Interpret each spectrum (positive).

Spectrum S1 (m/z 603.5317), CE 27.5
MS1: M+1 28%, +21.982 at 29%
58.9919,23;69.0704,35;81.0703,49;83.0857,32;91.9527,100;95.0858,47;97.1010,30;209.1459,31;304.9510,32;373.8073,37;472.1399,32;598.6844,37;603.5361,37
Small ions: 97.1010 C7H13+, 95.0858 C7H11+, 83.0857 C6H11+, 81.0703 C6H9+, 69.0704 C5H9+. No confident formula. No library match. Observed at 1117 s.

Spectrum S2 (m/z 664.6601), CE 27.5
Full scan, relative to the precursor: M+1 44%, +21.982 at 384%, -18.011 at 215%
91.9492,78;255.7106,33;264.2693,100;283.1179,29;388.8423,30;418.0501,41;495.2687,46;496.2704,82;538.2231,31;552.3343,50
Probably Cer 43:1;O2, C43H85NO3, as [M+H]+. Much of the strong signal is not assigned to this ion. Observed at 1110 s.

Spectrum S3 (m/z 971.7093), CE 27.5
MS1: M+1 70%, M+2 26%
79.0548,6 <C6H7+>;81.0701,9 <C6H9+>;91.0543,7 <C7H7+>;91.9534,6;93.0703,7 <C7H9+>;95.0859,9 <C7H11+>;105.0706,5 <C8H9+>;119.0867,5 <C9H11+>;133.1022,5 <C10H13+>;337.2770,6 <C21H37O3+>;351.2305,9;621.4883,7;643.4710,31;647.5051,9;667.4744,6;669.4875,31;691.4748,14;971.7122,100 <C63H96NaO6+ (precursor)>
Tentative composition C63H96NaO6+. Observed at 1113 s.

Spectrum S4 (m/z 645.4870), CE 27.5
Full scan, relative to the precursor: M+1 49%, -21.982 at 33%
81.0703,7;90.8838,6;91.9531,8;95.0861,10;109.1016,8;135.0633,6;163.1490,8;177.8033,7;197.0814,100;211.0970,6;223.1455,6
Small ions: 163.1490 C12H19+, 109.1016 C8H13+, 95.0861 C7H11+, 81.0703 C6H9+. No confident formula. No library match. Observed at 1106 s.

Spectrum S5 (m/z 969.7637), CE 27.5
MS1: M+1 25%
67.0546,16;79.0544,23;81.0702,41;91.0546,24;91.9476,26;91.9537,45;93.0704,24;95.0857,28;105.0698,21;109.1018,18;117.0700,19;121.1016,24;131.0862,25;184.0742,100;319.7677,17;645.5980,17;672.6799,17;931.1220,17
Small ions: 131.0862 C10H11+, 121.1016 C9H13+, 117.0700 C9H9+, 109.1018 C8H13+, 95.0857 C7H11+, 93.0704 C7H9+, 91.0546 C7H7+, 81.0702 C6H9+, 79.0544 C6H7+, 67.0546 C5H7+. Commonly read as 91.0546 (benzyl or tropylium), though other structures fit. No confident formula. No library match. Observed at 1114 s.

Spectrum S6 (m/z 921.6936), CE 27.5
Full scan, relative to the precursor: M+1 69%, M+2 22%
67.0544,24 <C5H7+>;69.0702,26 <C5H9+>;81.0701,48 <C6H9+>;91.9517,91;93.0702,33 <C7H9+>;95.0856,42 <C7H11+>;121.1014,28 <C9H13+>;319.2247,38 <C18H32NaO3+>;337.2733,51;597.4850,39;617.4499,46;619.4753,100;621.4822,28;637.4803,47;639.4924,43;641.4543,57;643.4754,76;645.4901,39
Tentative composition C59H94NaO6+. Observed at 1114 s.

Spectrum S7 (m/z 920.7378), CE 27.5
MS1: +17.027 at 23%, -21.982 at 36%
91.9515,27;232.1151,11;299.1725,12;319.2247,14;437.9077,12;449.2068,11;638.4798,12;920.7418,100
The ion is C57H100NaO7+. What was isolated is the M+1 isotope of that ion. Observed at 1117 s.

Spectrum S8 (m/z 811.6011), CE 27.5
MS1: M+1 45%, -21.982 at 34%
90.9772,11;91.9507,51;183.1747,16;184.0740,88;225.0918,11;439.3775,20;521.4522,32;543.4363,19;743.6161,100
Tentative composition C46H85NO8P+. What was isolated is the M+1 isotope of that ion. Estimated probability 0.87. Observed at 1117 s.

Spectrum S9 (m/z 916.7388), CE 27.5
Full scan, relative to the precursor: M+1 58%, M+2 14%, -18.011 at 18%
67.0545,100 <C5H7+>;69.0703,53 <C5H9+>;81.0701,96 <C6H9+>;83.0859,41 <C6H11+>;91.0546,39 <C7H7+>;91.9493,80;91.9546,65;93.0702,70 <C7H9+>;95.0858,100 <C7H11+>;107.0860,62 <C8H11+>;109.1016,41 <C8H13+>;119.0855,52 <C9H11+>;121.1011,67 <C9H13+>;133.1026,36 <C10H13+>;135.1166,42 <C10H15+>;597.4865,61 <C39H65O4+>;767.5399,46;817.7189,36
Tentative composition C59H98NO6+. Estimated probability 0.74. Observed at 1108 s.

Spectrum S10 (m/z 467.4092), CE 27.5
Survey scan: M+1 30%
51.9536,25;57.0488,29;57.0704,100 <C4H9+>;69.0702,27 <C5H9+>;71.0856,67 <C5H11+>;75.9646,31;85.1012,69 <C6H13+>;91.9516,81;95.0860,69 <C7H11+>;97.1018,31 <C7H13+>;109.1015,52 <C8H13+>;197.0814,97;467.4113,69 <C29H55O4+ (precursor)>
Tentative composition C29H55O4+. Likely class: Glycerolipids. Estimated probability 0.79. Observed at 1110 s.

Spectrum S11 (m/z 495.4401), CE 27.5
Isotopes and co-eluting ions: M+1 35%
55.0547,10 <C4H7+>;57.0704,100 <C4H9+>;67.0545,16 <C5H7+>;69.0702,33 <C5H9+>;71.0858,96 <C5H11+>;81.0701,43 <C6H9+>;83.0859,24 <C6H11+>;85.1014,59 <C6H13+>;91.9483,9;91.9545,12;95.0859,77 <C7H11+>;97.1016,29 <C7H13+>;109.1016,58 <C8H13+>;111.1175,24 <C8H15+>;123.1173,32 <C9H15+>;137.1330,13 <C10H17+>;211.2062,48 <C14H27O+>;495.4429,77 <C31H59O4+ (precursor)>
Tentative composition C31H59O4+. Observed at 1114 s.

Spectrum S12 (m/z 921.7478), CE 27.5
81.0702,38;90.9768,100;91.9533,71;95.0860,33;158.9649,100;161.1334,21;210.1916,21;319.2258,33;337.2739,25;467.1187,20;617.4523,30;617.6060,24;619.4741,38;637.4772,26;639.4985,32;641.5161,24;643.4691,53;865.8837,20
Tentative composition C57H102NaO7+. This scan alone may not settle the call. The spectrum may be mixed. Observed at 1116 s.

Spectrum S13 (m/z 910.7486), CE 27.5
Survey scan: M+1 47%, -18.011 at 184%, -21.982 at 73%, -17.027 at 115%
67.0545,26 <C5H7+>;81.0702,42 <C6H9+>;91.9475,35;91.9537,67;95.0858,23 <C7H11+>;123.1174,24 <C9H15+>;133.1012,16 <C10H13+>;258.0546,16;599.5069,100;638.0634,18
Tentative composition C55H101NNaO7+. This ion alone may not settle the call. Estimated probability 0.89. Observed at 1114 s.

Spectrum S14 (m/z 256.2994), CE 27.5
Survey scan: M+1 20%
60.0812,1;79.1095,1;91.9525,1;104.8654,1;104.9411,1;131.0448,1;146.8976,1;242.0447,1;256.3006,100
Tentative composition C17H38N+. Observed at 1106 s.

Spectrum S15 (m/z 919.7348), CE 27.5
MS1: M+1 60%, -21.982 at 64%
81.0702,7 <C6H9+>;91.9513,26;95.0860,7 <C7H11+>;101.9024,5;118.1172,5;169.8032,5;184.1814,5;319.2249,18 <C18H32NaO3+>;625.7414,6;637.4778,18 <C39H66NaO5+>;639.4935,12 <C39H68NaO5+>;712.9462,8;919.7388,100 <C57H100NaO7+ (precursor)>
The ion is C57H100NaO7+. Likely class: Glycerolipids. Estimated probability 0.97. Observed at 1116 s.

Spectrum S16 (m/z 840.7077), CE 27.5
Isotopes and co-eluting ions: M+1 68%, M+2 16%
67.0545,68 <C5H7+>;69.0702,36 <C5H9+>;71.0861,23 <C5H11+>;81.0701,90 <C6H9+>;91.9503,80;93.0704,27 <C7H9+>;95.0859,100 <C7H11+>;97.1018,33 <C7H13+>;107.0860,42 <C8H11+>;109.1015,55 <C8H13+>;121.1017,49 <C9H13+>;123.1174,56 <C9H15+>;133.1012,36 <C10H13+>;135.1176,46 <C10H15+>;207.1753,26 <C14H23O+>;263.2339,30;337.2738,51 <C21H37O3+>;599.5046,79 <C39H67O4+>
Tentative composition C53H94NO6+. Observed at 1116 s.

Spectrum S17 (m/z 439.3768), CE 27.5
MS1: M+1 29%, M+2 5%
55.0548,6 <C4H7+>;57.0704,96 <C4H9+>;67.0546,21 <C5H7+>;69.0702,6 <C5H9+>;71.0858,68 <C5H11+>;81.0702,30 <C6H9+>;83.0858,37 <C6H11+>;85.0652,2;85.1014,57 <C6H13+>;91.9538,3;95.0859,100 <C7H11+>;97.1014,17 <C7H13+>;99.1170,4;109.1016,76 <C8H13+>;123.1172,17 <C9H15+>;165.1644,8 <C12H21+>;183.1749,68 <C12H23O+>;439.3795,58 <C27H51O4+ (precursor)>
The ion is C27H51O4+. Estimated probability 0.99. Observed at 1116 s.

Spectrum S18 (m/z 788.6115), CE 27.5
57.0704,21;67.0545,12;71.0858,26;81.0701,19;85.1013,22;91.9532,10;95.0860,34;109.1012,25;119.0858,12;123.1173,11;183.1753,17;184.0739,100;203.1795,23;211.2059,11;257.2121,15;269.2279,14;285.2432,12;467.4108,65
Small ions: 123.1173 C9H15+, 119.0858 C9H11+, 109.1012 C8H13+, 95.0860 C7H11+, 85.1013 C6H13+, 81.0701 C6H9+, 71.0858 C5H11+, 67.0545 C5H7+, 57.0704 C4H9+. No confident formula. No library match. The spectrum may be mixed. Observed at 1117 s.

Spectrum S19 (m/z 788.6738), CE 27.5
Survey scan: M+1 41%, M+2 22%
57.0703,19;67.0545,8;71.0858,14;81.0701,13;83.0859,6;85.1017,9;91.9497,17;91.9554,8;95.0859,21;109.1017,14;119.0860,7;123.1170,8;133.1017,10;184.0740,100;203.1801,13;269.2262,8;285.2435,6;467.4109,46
Small ions: 133.1017 C10H13+, 123.1170 C9H15+, 119.0860 C9H11+, 109.1017 C8H13+, 95.0859 C7H11+, 85.1017 C6H13+, 83.0859 C6H11+, 81.0701 C6H9+, 71.0858 C5H11+, 67.0545 C5H7+, 57.0703 C4H9+. No confident formula. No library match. Observed at 1119 s.

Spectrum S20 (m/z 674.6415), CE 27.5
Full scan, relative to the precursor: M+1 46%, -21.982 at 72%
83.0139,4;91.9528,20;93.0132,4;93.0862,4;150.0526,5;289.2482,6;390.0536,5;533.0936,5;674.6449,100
The ion is C42H85NNaO3+. This ion alone may not settle the call. Observed at 1108 s.

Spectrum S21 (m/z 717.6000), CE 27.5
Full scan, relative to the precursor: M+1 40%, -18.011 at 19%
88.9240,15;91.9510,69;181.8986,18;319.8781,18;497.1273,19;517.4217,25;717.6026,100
The ion is C43H82NaO6+. This scan alone may not settle the call. Much of the strong signal is not assigned to this ion. Observed at 1108 s.

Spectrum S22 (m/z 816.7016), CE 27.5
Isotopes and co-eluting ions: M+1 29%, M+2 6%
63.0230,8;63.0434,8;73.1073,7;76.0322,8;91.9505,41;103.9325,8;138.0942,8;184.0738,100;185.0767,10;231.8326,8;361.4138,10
Probably SM 42:1;O2, C47H95N2O6P, as [M+H]+. What was isolated is the M+1 isotope of that ion. Estimated probability 0.82. Observed at 1114 s.

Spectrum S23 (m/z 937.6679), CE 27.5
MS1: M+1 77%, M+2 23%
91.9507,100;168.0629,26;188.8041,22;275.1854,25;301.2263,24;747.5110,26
Tentative composition C59H94KO6+. This ion alone may not settle the call. Much of the strong signal is not assigned to this ion. Observed at 1114 s.

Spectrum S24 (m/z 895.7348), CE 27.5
67.0546,32 <C5H7+>;69.0703,20 <C5H9+>;81.0701,36 <C6H9+>;91.9514,70;93.0700,20 <C7H9+>;95.0862,26 <C7H11+>;117.0705,18 <C9H9+>;121.1015,15 <C9H13+>;121.1244,15;319.2253,16;327.2333,16;337.2749,28;569.4512,36 <C35H62NaO4+>;591.4401,56;613.4846,16;615.4352,41;639.4930,21 <C39H68NaO5+>;645.4849,100
The ion is C55H100NaO7+. Likely class: Glycerolipids. This scan alone may not settle the call. Estimated probability 0.95. The spectrum may be mixed. Observed at 1113 s.

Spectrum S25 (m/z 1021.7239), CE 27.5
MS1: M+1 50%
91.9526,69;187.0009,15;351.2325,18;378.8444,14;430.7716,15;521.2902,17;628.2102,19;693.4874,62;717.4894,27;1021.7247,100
The ion is C67H98NaO6+. This ion alone may not settle the call. Observed at 1116 s.

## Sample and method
Acquired on: Thermo Q Exactive Orbitrap
Run type: pooled QC
Sample: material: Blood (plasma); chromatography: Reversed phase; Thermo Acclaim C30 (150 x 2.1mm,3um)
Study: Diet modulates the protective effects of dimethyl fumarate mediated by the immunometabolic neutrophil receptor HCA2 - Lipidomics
